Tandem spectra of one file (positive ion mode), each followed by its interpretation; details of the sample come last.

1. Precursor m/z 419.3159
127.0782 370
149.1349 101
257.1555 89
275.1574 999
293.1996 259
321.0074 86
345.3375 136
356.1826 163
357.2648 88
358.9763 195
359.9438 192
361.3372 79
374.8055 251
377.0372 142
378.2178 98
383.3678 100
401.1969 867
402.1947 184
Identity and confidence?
Best ion formula, uncertain: C26H43O4+. Much of the strong signal is not assigned to this ion. RT = 23 s

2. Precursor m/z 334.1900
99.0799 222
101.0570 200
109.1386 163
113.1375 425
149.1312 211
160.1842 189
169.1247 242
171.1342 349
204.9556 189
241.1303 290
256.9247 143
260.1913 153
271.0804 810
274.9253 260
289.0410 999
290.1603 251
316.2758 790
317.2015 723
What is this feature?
Losses from the precursor: C2H2O3 to 260.1913. No formula scored well. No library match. RT = 103 s

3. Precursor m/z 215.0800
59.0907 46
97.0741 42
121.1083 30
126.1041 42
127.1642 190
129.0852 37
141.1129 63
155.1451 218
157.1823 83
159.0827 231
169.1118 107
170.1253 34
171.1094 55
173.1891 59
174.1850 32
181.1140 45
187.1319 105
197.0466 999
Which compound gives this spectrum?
No formula scored well. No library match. RT = 163 s

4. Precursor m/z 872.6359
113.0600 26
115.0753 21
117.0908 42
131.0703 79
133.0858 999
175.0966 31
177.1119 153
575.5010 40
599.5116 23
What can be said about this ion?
Composition C48H91NO10P+; not identified further. Likely class: Glycerophospholipids. This scan alone may not settle the call. RT = 195 s

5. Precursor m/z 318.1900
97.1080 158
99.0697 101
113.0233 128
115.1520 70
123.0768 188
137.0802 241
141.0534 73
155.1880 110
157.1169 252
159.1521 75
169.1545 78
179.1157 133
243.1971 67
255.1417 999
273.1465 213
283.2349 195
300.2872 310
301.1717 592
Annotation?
Composition C15H28NO6+; not identified further. This scan alone may not settle the call. Much of the strong signal is not assigned to this ion. RT = 287 s

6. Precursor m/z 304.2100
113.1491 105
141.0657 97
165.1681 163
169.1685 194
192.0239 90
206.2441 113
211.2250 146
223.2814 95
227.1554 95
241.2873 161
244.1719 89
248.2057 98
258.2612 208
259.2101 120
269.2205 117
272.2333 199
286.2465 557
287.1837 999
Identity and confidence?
Losses from the precursor: NH3 to 287.1837. No formula scored well. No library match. RT = 345 s

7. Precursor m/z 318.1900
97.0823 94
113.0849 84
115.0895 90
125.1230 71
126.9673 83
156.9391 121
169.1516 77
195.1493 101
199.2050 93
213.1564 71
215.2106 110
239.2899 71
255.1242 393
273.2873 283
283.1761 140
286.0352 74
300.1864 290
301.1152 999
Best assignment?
Composition C15H28NO6+; not identified further. This scan alone may not settle the call. Much of the strong signal is not assigned to this ion. RT = 352 s

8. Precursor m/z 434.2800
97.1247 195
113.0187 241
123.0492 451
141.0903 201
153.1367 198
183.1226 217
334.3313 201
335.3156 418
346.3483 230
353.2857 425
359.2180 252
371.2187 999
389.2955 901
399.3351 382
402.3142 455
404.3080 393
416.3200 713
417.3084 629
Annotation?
Best ion formula, uncertain: C27H36N3O2+. Much of the strong signal is not assigned to this ion. RT = 354 s

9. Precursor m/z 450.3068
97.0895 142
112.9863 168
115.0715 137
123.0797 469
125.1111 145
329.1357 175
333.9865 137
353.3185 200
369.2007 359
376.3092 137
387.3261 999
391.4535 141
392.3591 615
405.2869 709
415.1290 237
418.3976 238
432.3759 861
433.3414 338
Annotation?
Losses from the precursor: CH3NO to 405.2869. No formula scored well. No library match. RT = 370 s

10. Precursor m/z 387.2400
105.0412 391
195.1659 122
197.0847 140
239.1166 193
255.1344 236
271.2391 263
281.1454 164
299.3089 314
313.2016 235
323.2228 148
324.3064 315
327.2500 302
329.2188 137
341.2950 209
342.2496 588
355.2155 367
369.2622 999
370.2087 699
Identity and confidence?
Losses from the precursor: CH4O to 355.2155, CH2O2 + H2O to 323.2228. No formula scored well. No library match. RT = 405 s

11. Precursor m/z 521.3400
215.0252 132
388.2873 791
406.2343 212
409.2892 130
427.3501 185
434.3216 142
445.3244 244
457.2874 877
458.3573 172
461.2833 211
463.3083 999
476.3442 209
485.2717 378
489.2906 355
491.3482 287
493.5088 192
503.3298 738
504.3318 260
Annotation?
Losses from the precursor: H2O to 503.3298. Ranked ion formulas (unconfirmed): C29H49N2O4S+ 0.20. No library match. RT = 453 s

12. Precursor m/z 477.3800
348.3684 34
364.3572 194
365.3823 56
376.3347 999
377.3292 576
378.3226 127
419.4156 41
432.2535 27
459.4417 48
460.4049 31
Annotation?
Ranked ion formulas (unconfirmed): C27H49N4O3+ 0.16. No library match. RT = 472 s

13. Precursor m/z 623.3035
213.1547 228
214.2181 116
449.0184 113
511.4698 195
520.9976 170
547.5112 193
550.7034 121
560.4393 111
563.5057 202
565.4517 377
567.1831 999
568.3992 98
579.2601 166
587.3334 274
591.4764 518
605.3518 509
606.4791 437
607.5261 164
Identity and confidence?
Best ion formula, uncertain: C30H48NaO12+. Another ion of the same compound would help confirm this. RT = 585 s

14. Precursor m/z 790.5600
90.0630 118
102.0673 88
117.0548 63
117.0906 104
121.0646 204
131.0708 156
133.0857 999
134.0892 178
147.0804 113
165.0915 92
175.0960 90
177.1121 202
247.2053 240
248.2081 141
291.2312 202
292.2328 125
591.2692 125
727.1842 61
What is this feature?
Low-mass fragments fit 131.0708 C6H11O3+, 117.0548 C5H9O3+. No formula scored well. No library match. RT = 807 s

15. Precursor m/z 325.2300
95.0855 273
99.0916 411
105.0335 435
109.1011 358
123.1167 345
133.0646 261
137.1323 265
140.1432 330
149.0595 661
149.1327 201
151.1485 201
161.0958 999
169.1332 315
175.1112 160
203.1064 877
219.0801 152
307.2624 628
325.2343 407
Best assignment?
Low-mass fragments fit 151.1485 C11H19+, 149.1327 C11H17+, 140.1432 C9H18N+, 137.1323 C10H17+, 123.1167 C9H15+, 109.1011 C8H13+, 99.0916 C5H11N2+, 95.0855 C7H11+. No formula scored well. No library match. RT = 869 s

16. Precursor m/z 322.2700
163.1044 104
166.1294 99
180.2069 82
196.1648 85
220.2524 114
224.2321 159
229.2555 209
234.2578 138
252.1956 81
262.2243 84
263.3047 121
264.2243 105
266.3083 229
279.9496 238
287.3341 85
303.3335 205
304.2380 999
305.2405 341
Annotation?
Best ion formula, uncertain: C18H37NNaO2+. Another ion of the same compound would help confirm this. RT = 1215 s

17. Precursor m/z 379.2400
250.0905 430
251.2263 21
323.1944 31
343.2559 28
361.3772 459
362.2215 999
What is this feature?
Composition C24H31N2O2+; not identified further. This scan alone may not settle the call. Much of the strong signal is not assigned to this ion. RT = 1290 s

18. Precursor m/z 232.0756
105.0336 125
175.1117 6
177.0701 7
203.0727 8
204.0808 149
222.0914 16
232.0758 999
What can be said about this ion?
Losses from the precursor: CO to 204.0808. Likely 2-Cyano-3,3-diphenylacrylic acid, N#CC(C(=O)O)=C(c1ccccc1)c1ccccc1 (C16H11NO2, [M+H-H2O]+). Likely class: Benzene and substituted derivatives. RT = 1290 s.
Possible structures for C16H11NO2 [M+H-H2O]+ (probability): 0.80 2-Cyano-3,3-diphenylacrylic acid, N#CC(C(=O)O)=C(c1ccccc1)c1ccccc1; 0.20 other

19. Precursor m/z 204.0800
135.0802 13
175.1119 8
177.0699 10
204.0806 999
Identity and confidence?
Losses from the precursor: HCN to 177.0699. Composition C15H10N+; not identified further. Possibly formed in the source. RT = 1293 s

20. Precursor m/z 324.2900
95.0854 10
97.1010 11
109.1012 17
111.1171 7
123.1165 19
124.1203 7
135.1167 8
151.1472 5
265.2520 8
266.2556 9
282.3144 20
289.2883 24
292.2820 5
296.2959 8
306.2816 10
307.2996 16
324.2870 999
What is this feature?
Losses from the precursor: CO to 296.2959. Low-mass fragments fit 135.1167 C10H15+, 123.1165 C9H15+, 111.1171 C8H15+, 109.1012 C8H13+, 97.1010 C7H13+, 95.0854 C7H11+. No formula scored well. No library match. RT = 1297 s

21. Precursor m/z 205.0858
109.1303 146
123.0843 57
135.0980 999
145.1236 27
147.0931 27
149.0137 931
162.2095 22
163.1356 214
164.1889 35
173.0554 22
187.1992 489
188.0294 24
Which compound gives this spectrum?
Composition C12H13O3+; not identified further. This scan alone may not settle the call. Much of the strong signal is not assigned to this ion. RT = 1419 s

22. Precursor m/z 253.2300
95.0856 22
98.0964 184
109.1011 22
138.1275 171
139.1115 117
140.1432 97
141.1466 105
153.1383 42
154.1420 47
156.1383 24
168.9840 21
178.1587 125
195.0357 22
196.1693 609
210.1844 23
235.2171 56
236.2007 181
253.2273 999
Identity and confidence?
C15H29N2O+; most likely C15H28N2O as [M+H]+. No structure assigned. RT = 1509 s

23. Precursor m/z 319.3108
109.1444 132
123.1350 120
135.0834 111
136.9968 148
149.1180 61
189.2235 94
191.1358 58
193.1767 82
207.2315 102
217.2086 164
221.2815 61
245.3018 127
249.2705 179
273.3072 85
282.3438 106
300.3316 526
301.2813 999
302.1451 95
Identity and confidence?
No formula scored well. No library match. RT = 1620 s

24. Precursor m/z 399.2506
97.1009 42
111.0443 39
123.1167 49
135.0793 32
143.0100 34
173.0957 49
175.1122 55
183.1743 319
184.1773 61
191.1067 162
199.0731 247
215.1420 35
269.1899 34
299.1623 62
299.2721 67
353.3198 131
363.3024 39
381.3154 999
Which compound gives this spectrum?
Best ion formula, uncertain: C18H40O7P+. RT = 1627 s

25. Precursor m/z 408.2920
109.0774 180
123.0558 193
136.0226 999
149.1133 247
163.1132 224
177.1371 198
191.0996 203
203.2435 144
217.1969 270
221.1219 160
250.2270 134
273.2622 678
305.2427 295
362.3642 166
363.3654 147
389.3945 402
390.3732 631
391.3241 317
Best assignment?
Composition C24H42NO2S+; not identified further. This scan alone may not settle the call. Much of the strong signal is not assigned to this ion. RT = 1754 s

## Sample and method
Source: Homo sapiens
Mass spectrometer: LTQ Orbitrap Velos
Treatment: icMERS-CoV infection
Time: 0 h
Method: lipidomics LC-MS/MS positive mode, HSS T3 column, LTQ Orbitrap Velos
Material: primary human airway epithelial cells
Project: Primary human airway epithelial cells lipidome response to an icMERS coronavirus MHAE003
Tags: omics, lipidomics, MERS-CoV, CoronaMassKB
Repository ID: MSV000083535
